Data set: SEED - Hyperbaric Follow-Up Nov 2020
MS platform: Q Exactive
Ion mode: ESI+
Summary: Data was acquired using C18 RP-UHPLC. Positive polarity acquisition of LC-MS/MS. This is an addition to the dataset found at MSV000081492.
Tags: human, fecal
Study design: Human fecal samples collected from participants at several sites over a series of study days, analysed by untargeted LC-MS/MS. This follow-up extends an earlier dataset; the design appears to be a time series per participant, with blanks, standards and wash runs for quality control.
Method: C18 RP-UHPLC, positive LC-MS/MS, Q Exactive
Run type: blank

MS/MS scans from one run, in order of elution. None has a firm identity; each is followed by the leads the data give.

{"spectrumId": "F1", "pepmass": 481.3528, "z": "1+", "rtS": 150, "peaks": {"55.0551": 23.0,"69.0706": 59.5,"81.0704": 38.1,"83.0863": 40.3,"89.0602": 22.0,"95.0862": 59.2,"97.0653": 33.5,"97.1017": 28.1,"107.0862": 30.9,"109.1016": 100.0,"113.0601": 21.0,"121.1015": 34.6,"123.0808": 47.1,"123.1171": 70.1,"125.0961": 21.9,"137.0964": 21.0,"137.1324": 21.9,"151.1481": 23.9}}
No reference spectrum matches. No confident formula. Fragments with one fitting formula: 151.1481 C11H19+, 137.1324 C10H17+, 137.0964 C9H13O+, 125.0961 C8H13O+, 123.1171 C9H15+, 121.1015 C9H13+, 113.0601 C6H9O2+, 109.1016 C8H13+, 107.0862 C8H11+, 97.1017 C7H13+, 97.0653 C6H9O+, 95.0862 C7H11+, 89.0602 C4H9O2+, 83.0863 C6H11+, 81.0704 C6H9+. Possible markers: 89.0602 (polyethylene glycol unit).

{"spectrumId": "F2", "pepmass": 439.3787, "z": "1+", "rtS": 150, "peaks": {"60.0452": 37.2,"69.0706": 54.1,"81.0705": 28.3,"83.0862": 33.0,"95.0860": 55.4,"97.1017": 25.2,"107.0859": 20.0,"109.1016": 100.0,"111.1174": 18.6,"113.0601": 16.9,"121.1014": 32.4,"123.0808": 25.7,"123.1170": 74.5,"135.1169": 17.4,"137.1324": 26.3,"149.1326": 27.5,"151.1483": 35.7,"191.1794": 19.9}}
Ion C27H51O4+, likely [M+H]+ of C27H50O4; structure open. Confidence 0.81.
Annotated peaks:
- m/z 191.1794 C14H23+
- m/z 151.1483 C11H19+
- m/z 149.1326 C11H17+
- m/z 137.1324 C10H17+
- m/z 135.1169 C10H15+
- m/z 123.1170 C9H15+
- m/z 121.1014 C9H13+
- m/z 113.0601 C6H9O2+
- m/z 111.1174 C8H15+
- m/z 109.1016 C8H13+
- m/z 107.0859 C8H11+
- m/z 97.1017 C7H13+
- m/z 95.0860 C7H11+
- m/z 83.0862 C6H11+
- m/z 81.0705 C6H9+
- m/z 69.0706 C5H9+

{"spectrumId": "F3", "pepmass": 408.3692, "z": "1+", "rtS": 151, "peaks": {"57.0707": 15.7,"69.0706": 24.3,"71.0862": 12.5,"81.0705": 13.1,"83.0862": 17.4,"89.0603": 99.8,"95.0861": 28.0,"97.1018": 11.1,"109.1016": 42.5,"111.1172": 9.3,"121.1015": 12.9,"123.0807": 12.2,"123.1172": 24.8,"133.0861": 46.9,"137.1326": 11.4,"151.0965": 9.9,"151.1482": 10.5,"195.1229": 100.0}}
Tentative composition C22H50NO5+. The call may need more than this one scan. Confidence 0.51.
Structure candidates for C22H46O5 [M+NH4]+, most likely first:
- 2-[2-[2-(2-tetradecoxyethoxy)ethoxy]ethoxy]ethanol, CCCCCCCCCCCCCCOCCOCCOCCOCCO: 13%
- none of these: 87%
Annotated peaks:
- m/z 195.1229 C8H19O5+
- m/z 151.1482 C11H19+
- m/z 151.0965 C6H15O4+
- m/z 137.1326 C10H17+
- m/z 123.1172 C9H15+
- m/z 121.1015 C9H13+
- m/z 111.1172 C8H15+
- m/z 109.1016 C8H13+
- m/z 97.1018 C7H13+
- m/z 95.0861 C7H11+
- m/z 83.0862 C6H11+
- m/z 81.0705 C6H9+
- m/z 71.0862 C5H11+
- m/z 69.0706 C5H9+
- m/z 57.0707 C4H9+

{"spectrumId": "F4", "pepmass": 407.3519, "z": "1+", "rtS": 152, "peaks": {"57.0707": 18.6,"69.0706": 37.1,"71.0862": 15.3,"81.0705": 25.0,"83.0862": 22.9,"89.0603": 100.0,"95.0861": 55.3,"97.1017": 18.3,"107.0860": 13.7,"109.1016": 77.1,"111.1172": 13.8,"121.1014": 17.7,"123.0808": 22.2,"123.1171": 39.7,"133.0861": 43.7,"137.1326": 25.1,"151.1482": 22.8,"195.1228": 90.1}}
Ion C26H47O3+, likely [M+H]+ of C26H46O3; structure open. Confidence 0.85.
Annotated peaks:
- m/z 151.1482 C11H19+
- m/z 137.1326 C10H17+
- m/z 123.1171 C9H15+
- m/z 121.1014 C9H13+
- m/z 111.1172 C8H15+
- m/z 109.1016 C8H13+
- m/z 107.0860 C8H11+
- m/z 97.1017 C7H13+
- m/z 95.0861 C7H11+
- m/z 83.0862 C6H11+
- m/z 81.0705 C6H9+
- m/z 71.0862 C5H11+
- m/z 69.0706 C5H9+
- m/z 57.0707 C4H9+

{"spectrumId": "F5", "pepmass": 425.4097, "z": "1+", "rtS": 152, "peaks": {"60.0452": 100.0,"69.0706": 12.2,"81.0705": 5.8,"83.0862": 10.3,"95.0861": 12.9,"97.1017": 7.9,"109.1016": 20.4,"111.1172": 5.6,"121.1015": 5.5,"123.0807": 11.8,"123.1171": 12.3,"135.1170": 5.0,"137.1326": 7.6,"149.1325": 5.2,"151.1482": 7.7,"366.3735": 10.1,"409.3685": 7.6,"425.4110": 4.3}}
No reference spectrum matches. No confident formula. Fragments with one fitting formula: 151.1482 C11H19+, 149.1325 C11H17+, 137.1326 C10H17+, 135.1170 C10H15+, 123.1171 C9H15+, 121.1015 C9H13+, 111.1172 C8H15+, 109.1016 C8H13+, 97.1017 C7H13+, 95.0861 C7H11+, 83.0862 C6H11+, 81.0705 C6H9+.

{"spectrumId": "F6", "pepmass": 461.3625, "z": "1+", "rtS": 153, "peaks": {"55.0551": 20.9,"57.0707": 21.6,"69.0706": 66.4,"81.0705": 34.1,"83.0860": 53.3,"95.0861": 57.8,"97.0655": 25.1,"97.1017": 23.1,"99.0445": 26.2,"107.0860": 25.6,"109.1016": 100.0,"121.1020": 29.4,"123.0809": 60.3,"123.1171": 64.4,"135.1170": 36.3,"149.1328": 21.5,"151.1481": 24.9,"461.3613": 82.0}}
Tentative composition C29H49O4+. The call may need more than this one scan. Confidence 0.70.
Structure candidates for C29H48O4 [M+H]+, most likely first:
- CC(C)CCCCCCCCOC(=O)c1ccccc1C(=O)OCCCCCCCC(C)C: 5%
- 1-O-decyl 2-O-undecyl benzene-1,2-dicarboxylate, CCCCCCCCCCCOC(=O)c1ccccc1C(=O)OCCCCCCCCCC: 4%
- 1-O-decyl 2-O-(9-methyldecyl) benzene-1,2-dicarboxylate, CCCCCCCCCCOC(=O)c1ccccc1C(=O)OCCCCCCCCC(C)C: 4%
- 2-O-(8-methylnonyl) 1-O-undecyl benzene-1,2-dicarboxylate, CCCCCCCCCCCOC(=O)c1ccccc1C(=O)OCCCCCCCC(C)C: 3%
- none of these: 84%
Annotated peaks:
- m/z 461.3613 C29H49O4+ (precursor)
- m/z 151.1481 C11H19+
- m/z 149.1328 C11H17+
- m/z 135.1170 C10H15+
- m/z 123.1171 C9H15+
- m/z 121.1020 C9H13+
- m/z 109.1016 C8H13+
- m/z 107.0860 C8H11+
- m/z 99.0445 C5H7O2+
- m/z 97.1017 C7H13+
- m/z 97.0655 C6H9O+
- m/z 95.0861 C7H11+
- m/z 83.0860 C6H11+
- m/z 81.0705 C6H9+
- m/z 69.0706 C5H9+
- m/z 57.0707 C4H9+
- m/z 55.0551 C4H7+

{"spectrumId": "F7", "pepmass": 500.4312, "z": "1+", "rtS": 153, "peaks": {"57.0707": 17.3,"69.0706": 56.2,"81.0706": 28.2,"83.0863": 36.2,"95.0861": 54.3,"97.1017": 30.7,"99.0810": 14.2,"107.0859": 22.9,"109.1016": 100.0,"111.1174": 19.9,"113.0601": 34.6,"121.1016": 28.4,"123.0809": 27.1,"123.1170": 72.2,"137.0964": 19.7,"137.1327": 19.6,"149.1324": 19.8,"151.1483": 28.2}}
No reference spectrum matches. No confident formula. Fragments with one fitting formula: 151.1483 C11H19+, 149.1324 C11H17+, 137.1327 C10H17+, 137.0964 C9H13O+, 123.1170 C9H15+, 121.1016 C9H13+, 113.0601 C6H9O2+, 111.1174 C8H15+, 109.1016 C8H13+, 107.0859 C8H11+, 99.0810 C6H11O+, 97.1017 C7H13+, 95.0861 C7H11+, 83.0863 C6H11+, 81.0706 C6H9+.

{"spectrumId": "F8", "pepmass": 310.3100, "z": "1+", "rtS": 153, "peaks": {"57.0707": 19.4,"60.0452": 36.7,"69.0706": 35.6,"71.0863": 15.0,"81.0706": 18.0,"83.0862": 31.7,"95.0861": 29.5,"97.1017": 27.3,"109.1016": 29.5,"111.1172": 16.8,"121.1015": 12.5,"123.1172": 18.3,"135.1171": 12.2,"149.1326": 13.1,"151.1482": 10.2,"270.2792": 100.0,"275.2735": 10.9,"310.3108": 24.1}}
Ion C20H40NO+, likely [M+H]+ of C20H39NO; structure open. Confidence 0.74.
Annotated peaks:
- m/z 310.3108 C20H40NO+ (precursor)
- m/z 275.2735 C20H35+ (loss of H2O + NH3)
- m/z 270.2792 C17H36NO+ (loss of C3H4)
- m/z 151.1482 C11H19+
- m/z 149.1326 C11H17+
- m/z 135.1171 C10H15+
- m/z 123.1172 C9H15+
- m/z 121.1015 C9H13+
- m/z 111.1172 C8H15+
- m/z 109.1016 C8H13+
- m/z 97.1017 C7H13+
- m/z 95.0861 C7H11+
- m/z 83.0862 C6H11+
- m/z 81.0706 C6H9+
- m/z 71.0863 C5H11+
- m/z 69.0706 C5H9+
- m/z 60.0452 C2H6NO+
- m/z 57.0707 C4H9+

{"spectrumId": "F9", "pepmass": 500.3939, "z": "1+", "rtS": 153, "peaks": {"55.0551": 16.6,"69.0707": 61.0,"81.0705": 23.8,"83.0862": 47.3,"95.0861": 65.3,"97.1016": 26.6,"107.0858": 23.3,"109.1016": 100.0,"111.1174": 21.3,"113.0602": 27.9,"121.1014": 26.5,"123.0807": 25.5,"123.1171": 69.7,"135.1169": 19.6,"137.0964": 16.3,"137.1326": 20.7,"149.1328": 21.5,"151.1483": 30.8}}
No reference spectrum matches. Tentative formulas, best first: C28H54NO6+ (86% of fragment height). Fragments with one fitting formula: 151.1483 C11H19+, 149.1328 C11H17+, 137.1326 C10H17+, 137.0964 C9H13O+, 135.1169 C10H15+, 123.1171 C9H15+, 121.1014 C9H13+, 113.0602 C6H9O2+, 111.1174 C8H15+, 109.1016 C8H13+, 107.0858 C8H11+, 97.1016 C7H13+, 95.0861 C7H11+, 83.0862 C6H11+, 81.0705 C6H9+.

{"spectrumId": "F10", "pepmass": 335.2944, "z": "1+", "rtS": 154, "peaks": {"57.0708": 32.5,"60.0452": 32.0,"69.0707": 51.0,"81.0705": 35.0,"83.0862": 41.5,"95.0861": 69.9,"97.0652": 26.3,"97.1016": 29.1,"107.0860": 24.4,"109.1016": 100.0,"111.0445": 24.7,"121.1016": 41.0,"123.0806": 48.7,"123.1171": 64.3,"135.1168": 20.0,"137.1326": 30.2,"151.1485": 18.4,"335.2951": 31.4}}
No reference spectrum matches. No confident formula. Fragments with one fitting formula: 151.1485 C11H19+, 137.1326 C10H17+, 135.1168 C10H15+, 123.1171 C9H15+, 121.1016 C9H13+, 111.0445 C6H7O2+, 109.1016 C8H13+, 107.0860 C8H11+, 97.1016 C7H13+, 97.0652 C6H9O+, 95.0861 C7H11+, 83.0862 C6H11+, 81.0705 C6H9+.

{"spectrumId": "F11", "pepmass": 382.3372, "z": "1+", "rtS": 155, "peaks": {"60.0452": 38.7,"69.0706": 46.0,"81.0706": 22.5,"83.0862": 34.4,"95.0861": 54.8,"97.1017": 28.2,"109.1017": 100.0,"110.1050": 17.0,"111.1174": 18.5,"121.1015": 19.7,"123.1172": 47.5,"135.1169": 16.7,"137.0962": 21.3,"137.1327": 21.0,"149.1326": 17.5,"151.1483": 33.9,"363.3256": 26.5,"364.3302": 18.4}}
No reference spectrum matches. No confident formula. Fragments with one fitting formula: 151.1483 C11H19+, 149.1326 C11H17+, 137.1327 C10H17+, 137.0962 C9H13O+, 135.1169 C10H15+, 123.1172 C9H15+, 121.1015 C9H13+, 111.1174 C8H15+, 109.1017 C8H13+, 97.1017 C7H13+, 95.0861 C7H11+, 83.0862 C6H11+, 81.0706 C6H9+.

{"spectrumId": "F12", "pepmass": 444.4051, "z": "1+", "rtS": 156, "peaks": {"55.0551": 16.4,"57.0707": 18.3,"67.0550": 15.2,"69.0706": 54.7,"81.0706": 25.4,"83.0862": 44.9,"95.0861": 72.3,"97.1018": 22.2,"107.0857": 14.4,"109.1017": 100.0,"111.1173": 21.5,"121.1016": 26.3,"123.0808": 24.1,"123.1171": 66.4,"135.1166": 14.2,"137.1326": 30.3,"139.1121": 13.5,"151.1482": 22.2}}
Ion C26H54NO4+, likely [M+NH4]+ of C26H50O4; structure open. Confidence 0.79.
Annotated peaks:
- m/z 151.1482 C11H19+
- m/z 139.1121 C9H15O+
- m/z 137.1326 C10H17+
- m/z 135.1166 C10H15+
- m/z 123.1171 C9H15+
- m/z 121.1016 C9H13+
- m/z 111.1173 C8H15+
- m/z 109.1017 C8H13+
- m/z 107.0857 C8H11+
- m/z 97.1018 C7H13+
- m/z 95.0861 C7H11+
- m/z 83.0862 C6H11+
- m/z 81.0706 C6H9+
- m/z 69.0706 C5H9+
- m/z 67.0550 C5H7+
- m/z 57.0707 C4H9+
- m/z 55.0551 C4H7+

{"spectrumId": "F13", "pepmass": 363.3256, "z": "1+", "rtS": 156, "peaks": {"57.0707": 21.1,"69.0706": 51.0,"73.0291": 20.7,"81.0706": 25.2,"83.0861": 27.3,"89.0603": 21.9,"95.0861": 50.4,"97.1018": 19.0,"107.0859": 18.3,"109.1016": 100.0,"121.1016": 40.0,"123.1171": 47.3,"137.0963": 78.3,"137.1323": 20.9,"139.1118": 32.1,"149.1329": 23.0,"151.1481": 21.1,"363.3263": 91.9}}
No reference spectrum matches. No confident formula. Fragments with one fitting formula: 151.1481 C11H19+, 149.1329 C11H17+, 139.1118 C9H15O+, 137.0963 C9H13O+, 123.1171 C9H15+, 121.1016 C9H13+, 109.1016 C8H13+, 107.0859 C8H11+, 97.1018 C7H13+, 95.0861 C7H11+, 89.0603 C4H9O2+, 83.0861 C6H11+. Possible markers: 89.0603 (polyethylene glycol unit).

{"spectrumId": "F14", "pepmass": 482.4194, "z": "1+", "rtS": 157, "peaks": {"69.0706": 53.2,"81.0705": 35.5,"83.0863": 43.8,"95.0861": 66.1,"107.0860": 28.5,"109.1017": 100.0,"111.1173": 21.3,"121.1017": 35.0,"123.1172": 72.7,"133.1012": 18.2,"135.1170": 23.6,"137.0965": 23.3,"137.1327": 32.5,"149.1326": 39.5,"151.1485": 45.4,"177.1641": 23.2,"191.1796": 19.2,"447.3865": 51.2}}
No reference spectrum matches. Tentative formulas, best first: C29H56NO4+ (82% of fragment height). Fragments with one fitting formula: 151.1485 C11H19+, 149.1326 C11H17+, 137.1327 C10H17+, 137.0965 C9H13O+, 135.1170 C10H15+, 133.1012 C10H13+, 123.1172 C9H15+, 121.1017 C9H13+, 111.1173 C8H15+, 109.1017 C8H13+, 107.0860 C8H11+, 95.0861 C7H11+, 81.0705 C6H9+.

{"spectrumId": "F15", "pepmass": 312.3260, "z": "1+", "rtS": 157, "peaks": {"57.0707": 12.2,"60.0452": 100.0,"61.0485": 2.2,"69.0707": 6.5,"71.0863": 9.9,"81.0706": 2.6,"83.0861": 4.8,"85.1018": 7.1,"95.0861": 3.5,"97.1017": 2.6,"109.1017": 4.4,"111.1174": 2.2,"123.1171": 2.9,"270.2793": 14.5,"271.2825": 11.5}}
[M+H]+ of C20H41NO; a weak lead is N-octadecylacetamide, CCCCCCCCCCCCCCCCCCNC(C)=O or something close to it. Confidence 0.65.
Structure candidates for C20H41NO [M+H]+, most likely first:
- N-octadecylacetamide, CCCCCCCCCCCCCCCCCCNC(C)=O: 65%
- none of these: 35%
Annotated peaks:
- m/z 270.2793 C17H36NO+ (loss of C3H6)
- m/z 109.1017 C8H13+
- m/z 85.1018 C6H13+
- m/z 83.0861 C6H11+
- m/z 71.0863 C5H11+
- m/z 69.0707 C5H9+
- m/z 60.0452 C2H6NO+
- m/z 57.0707 C4H9+

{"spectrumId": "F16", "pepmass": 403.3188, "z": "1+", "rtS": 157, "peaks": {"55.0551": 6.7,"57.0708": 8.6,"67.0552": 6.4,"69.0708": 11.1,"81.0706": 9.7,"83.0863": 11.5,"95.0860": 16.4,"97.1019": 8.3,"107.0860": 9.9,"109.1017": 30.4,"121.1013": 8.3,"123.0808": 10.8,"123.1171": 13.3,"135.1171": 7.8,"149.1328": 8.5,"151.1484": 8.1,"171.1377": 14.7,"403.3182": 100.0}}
Tentative composition C24H44NaO3+. This ion alone may not settle the call. Confidence 0.86.
Annotated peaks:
- m/z 403.3182 C24H44NaO3+ (precursor)
- m/z 171.1377 C10H19O2+
- m/z 151.1484 C11H19+
- m/z 149.1328 C11H17+
- m/z 135.1171 C10H15+
- m/z 123.1171 C9H15+
- m/z 121.1013 C9H13+
- m/z 109.1017 C8H13+
- m/z 107.0860 C8H11+
- m/z 97.1019 C7H13+
- m/z 95.0860 C7H11+
- m/z 83.0863 C6H11+
- m/z 81.0706 C6H9+
- m/z 69.0708 C5H9+
- m/z 67.0552 C5H7+
- m/z 57.0708 C4H9+
- m/z 55.0551 C4H7+

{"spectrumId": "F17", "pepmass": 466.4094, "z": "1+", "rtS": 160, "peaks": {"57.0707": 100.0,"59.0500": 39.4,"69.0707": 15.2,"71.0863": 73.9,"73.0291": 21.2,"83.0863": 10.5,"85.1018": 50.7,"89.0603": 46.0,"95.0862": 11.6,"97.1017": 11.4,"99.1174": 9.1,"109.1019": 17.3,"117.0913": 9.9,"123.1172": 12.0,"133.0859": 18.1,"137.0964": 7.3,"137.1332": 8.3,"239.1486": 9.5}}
[M+NH4]+ of C25H52O6; a weak lead is CCCCCCCCCCCCCCCOCCOCCOCCOCCOCCO or something close to it. Confidence 0.50.
Structure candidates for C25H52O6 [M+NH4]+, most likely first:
- CCCCCCCCCCCCCCCOCCOCCOCCOCCOCCO: 12%
- CCCCCCCCCCCCCOCC(C)OCC(C)OCCOCCOCCO: 5%
- none of these: 83%
Annotated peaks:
- m/z 239.1486 C10H23O6+
- m/z 137.1332 C10H17+
- m/z 137.0964 C9H13O+
- m/z 123.1172 C9H15+
- m/z 117.0913 C6H13O2+
- m/z 109.1019 C8H13+
- m/z 99.1174 C7H15+
- m/z 97.1017 C7H13+
- m/z 95.0862 C7H11+
- m/z 85.1018 C6H13+
- m/z 83.0863 C6H11+
- m/z 73.0291 C3H5O2+
- m/z 71.0863 C5H11+
- m/z 69.0707 C5H9+
- m/z 59.0500 C3H7O+
- m/z 57.0707 C4H9+

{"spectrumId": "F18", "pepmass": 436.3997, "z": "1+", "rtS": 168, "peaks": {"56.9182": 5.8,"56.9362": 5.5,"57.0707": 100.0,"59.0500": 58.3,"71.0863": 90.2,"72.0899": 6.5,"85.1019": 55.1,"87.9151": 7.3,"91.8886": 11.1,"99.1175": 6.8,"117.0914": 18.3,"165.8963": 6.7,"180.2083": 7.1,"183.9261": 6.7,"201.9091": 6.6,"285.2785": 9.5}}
[M+NH4]+ of C24H50O5; a weak lead is CCCCCCCCCCCCOCC(C)OCC(C)OCC(C)OCC(C)O or something close to it. Likely class: Organooxygen compounds. Confidence 0.55.
Structure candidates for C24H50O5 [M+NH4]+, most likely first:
- CCCCCCCCCCCCOCC(C)OCC(C)OCC(C)OCC(C)O: 55%
- 2-[2-[2-(2-dodecoxypropoxy)propoxy]propoxy]propan-1-ol, CCCCCCCCCCCCOC(C)COC(C)COC(C)COC(C)CO: 21%
- none of these: 24%
Annotated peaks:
- m/z 117.0914 C6H13O2+
- m/z 99.1175 C7H15+
- m/z 85.1019 C6H13+
- m/z 71.0863 C5H11+
- m/z 59.0500 C3H7O+
- m/z 57.0707 C4H9+

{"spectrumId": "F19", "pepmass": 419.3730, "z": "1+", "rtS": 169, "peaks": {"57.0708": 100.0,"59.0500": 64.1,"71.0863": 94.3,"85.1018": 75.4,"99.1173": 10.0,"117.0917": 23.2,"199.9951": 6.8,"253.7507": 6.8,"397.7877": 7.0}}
[M+H]+ of C24H50O5; a weak lead is CCCCCCCCCCCCOCC(C)OCC(C)OCC(C)OCC(C)O or something close to it. Confidence 0.55.
Structure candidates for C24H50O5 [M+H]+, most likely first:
- CCCCCCCCCCCCOCC(C)OCC(C)OCC(C)OCC(C)O: 55%
- 2-[2-[2-(2-dodecoxypropoxy)propoxy]propoxy]propan-1-ol, CCCCCCCCCCCCOC(C)COC(C)COC(C)COC(C)CO: 20%
- none of these: 25%
Annotated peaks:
- m/z 117.0917 C6H13O2+
- m/z 99.1173 C7H15+
- m/z 85.1018 C6H13+
- m/z 71.0863 C5H11+
- m/z 59.0500 C3H7O+
- m/z 57.0708 C4H9+

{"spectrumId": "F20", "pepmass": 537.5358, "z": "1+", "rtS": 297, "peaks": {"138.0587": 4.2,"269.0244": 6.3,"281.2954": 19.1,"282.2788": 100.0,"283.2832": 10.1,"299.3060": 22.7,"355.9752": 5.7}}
Composition C34H69N2O2+; not identified further.

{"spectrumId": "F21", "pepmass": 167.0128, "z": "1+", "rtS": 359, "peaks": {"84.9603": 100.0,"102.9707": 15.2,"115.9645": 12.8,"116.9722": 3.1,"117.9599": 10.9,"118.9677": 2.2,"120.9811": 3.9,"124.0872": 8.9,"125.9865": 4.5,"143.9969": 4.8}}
Likely inorganic or metal-containing ion. Confidence 0.80.

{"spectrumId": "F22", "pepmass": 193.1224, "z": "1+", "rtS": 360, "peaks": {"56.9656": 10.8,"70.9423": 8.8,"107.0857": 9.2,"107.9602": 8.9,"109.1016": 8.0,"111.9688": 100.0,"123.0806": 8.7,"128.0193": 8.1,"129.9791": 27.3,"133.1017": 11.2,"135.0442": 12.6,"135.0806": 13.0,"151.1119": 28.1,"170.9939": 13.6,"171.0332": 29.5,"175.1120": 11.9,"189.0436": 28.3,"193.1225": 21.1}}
Composition C12H17O2+; not identified further. Some main peaks are unassigned, so the spectrum may be mixed.

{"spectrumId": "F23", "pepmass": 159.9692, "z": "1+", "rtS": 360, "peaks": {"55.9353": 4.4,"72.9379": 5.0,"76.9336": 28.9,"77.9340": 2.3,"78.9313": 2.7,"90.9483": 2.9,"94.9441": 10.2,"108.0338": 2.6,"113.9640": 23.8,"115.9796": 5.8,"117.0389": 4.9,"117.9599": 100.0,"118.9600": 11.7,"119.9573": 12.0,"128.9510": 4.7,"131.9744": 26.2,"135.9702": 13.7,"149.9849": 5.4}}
Likely inorganic or metal-containing ion. Confidence 0.80.

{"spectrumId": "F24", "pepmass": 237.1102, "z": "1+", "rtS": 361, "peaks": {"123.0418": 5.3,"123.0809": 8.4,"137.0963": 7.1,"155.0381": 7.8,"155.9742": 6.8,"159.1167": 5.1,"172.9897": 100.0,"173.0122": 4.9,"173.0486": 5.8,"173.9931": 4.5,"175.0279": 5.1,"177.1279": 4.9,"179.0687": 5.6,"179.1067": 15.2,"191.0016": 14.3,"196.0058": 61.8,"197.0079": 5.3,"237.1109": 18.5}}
Tentative composition C11H18NaO4+. The call may need more than this one scan. Some main peaks are unassigned, so the spectrum may be mixed.

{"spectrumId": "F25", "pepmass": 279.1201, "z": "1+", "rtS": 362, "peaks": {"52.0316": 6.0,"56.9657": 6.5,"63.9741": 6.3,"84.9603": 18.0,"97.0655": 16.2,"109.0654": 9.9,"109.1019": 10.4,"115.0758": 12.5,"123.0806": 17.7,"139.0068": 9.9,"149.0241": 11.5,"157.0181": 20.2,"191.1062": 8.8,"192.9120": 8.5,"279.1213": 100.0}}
Tentative composition C13H20NaO5+. A better scan would help confirm this. Confidence 0.82.
Annotated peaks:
- m/z 279.1213 C13H20NaO5+ (precursor)
- m/z 191.1062 C12H15O2+ (loss of CH5NaO3)
- m/z 149.0241 C8H5O3+
- m/z 115.0758 C6H11O2+
- m/z 109.1019 C8H13+
- m/z 109.0654 C7H9O+
- m/z 97.0655 C6H9O+
